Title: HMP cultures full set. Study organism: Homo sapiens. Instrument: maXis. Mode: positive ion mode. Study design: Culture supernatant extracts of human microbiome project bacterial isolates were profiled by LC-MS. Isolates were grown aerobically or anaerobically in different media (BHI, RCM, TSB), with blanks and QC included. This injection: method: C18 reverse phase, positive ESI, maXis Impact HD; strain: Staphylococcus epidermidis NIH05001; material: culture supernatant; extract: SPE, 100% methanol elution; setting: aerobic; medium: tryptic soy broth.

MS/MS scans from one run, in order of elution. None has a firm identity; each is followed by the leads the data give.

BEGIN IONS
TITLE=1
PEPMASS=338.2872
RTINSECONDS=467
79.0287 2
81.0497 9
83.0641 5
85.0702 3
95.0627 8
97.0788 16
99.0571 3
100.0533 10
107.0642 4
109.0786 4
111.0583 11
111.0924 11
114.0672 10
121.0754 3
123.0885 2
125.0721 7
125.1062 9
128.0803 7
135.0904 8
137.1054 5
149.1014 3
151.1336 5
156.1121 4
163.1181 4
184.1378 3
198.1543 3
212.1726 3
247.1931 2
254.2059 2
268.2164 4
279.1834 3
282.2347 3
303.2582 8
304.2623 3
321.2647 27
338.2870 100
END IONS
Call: Small ions: 121.0754 C7H9N2+, 111.0924 C6H11N2+, 79.0287 C4H3N2+.

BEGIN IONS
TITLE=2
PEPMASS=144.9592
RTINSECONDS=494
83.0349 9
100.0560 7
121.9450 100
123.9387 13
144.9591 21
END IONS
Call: Reads as inorganic or metal-containing ion. A better scan would help confirm this. Estimated probability 0.53.

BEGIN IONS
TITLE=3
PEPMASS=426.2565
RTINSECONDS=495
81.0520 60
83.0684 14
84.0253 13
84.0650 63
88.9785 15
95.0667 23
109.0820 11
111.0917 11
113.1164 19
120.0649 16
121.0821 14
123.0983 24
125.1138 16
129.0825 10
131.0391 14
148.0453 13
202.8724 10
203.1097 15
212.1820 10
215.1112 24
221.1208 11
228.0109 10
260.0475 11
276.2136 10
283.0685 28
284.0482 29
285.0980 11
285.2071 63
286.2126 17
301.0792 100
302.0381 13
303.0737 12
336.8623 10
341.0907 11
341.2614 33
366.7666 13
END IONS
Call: Small ions: 120.0649 C4H10NO3+, 111.0917 C6H11N2+.

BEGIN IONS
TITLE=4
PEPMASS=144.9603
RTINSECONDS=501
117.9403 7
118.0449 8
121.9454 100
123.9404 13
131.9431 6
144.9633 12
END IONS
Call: Reads as inorganic or metal-containing ion. Estimated probability 0.80.

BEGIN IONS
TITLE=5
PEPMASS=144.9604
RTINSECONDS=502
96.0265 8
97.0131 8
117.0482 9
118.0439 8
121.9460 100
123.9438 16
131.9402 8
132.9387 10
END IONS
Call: Reads as inorganic or metal-containing ion. Estimated probability 0.80.

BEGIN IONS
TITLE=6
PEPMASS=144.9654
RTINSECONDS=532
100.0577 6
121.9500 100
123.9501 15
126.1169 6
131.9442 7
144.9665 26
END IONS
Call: Reads as inorganic or metal-containing ion. Estimated probability 0.80.

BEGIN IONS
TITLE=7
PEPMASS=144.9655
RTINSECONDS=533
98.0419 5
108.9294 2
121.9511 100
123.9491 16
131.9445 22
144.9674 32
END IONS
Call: Reads as inorganic or metal-containing ion. Estimated probability 0.80.

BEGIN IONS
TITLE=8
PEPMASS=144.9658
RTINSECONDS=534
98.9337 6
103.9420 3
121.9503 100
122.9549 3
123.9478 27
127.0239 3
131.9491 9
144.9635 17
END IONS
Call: Reads as inorganic or metal-containing ion. Estimated probability 0.80.

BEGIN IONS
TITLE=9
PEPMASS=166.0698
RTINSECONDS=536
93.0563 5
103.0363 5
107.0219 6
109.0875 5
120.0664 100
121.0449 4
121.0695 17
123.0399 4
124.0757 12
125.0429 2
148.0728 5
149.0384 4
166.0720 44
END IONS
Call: Candidate ion formulas, none certain: C5H12NO5+ (score 0.46, explains 38%).

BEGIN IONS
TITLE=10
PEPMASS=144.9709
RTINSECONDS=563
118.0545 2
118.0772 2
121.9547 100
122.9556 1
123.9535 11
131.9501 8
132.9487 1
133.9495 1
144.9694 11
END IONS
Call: Reads as inorganic or metal-containing ion. Estimated probability 0.80.

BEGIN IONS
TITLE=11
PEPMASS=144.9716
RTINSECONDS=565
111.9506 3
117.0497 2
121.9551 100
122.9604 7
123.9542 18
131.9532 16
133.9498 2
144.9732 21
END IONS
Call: Reads as inorganic or metal-containing ion. Estimated probability 0.80.

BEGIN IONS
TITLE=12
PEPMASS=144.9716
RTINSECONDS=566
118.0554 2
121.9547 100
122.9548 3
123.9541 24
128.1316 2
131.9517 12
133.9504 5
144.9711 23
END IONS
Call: Reads as inorganic or metal-containing ion. Estimated probability 0.80.

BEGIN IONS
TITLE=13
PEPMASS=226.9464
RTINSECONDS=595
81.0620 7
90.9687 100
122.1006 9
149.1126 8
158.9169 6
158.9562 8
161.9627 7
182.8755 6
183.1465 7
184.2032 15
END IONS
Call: Reads as inorganic or metal-containing ion. Estimated probability 0.80.

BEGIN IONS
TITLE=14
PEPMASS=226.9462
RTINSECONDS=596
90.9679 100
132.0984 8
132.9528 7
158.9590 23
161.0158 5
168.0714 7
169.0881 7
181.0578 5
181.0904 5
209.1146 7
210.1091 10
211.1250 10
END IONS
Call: Reads as inorganic or metal-containing ion. A better scan would help confirm this. Estimated probability 0.78.

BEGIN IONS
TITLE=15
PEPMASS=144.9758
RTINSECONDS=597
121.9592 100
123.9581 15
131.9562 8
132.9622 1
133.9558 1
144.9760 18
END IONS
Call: Reads as inorganic or metal-containing ion. Estimated probability 0.80.

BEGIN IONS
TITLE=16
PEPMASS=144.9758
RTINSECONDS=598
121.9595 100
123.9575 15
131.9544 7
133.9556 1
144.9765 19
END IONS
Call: Reads as inorganic or metal-containing ion. Estimated probability 0.80.
